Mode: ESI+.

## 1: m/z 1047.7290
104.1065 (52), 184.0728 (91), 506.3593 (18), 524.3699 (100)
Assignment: Ion formula C52H109N2O14P2+; adduct and structure open. Class: Glycerophospholipids. Confidence 0.99. Eluted at 546 s.
Fragment ions: 184.0728 = C5H15NO4P+; 104.1065 = C5H14NO+

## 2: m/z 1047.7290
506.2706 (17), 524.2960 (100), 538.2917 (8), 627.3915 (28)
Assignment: Best ion formula, uncertain: C52H109N2O14P2+. Some main peaks are unassigned, so the spectrum may be mixed. Eluted at 547 s.

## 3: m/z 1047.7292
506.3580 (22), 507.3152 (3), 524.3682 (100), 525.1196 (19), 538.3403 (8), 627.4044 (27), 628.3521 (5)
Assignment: Best ion formula, uncertain: C52H109N2O14P2+. Some main peaks are unassigned, so the spectrum may be mixed. Eluted at 538 s.

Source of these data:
Organism: Homo sapiens
Acquired on: LTQ Velos ETD
Study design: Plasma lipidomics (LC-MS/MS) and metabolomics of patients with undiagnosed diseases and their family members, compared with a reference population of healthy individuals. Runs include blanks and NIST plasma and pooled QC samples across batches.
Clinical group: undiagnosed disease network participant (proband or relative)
Method: LC-MS/MS lipidomics, positive mode
Material: blood plasma
Project: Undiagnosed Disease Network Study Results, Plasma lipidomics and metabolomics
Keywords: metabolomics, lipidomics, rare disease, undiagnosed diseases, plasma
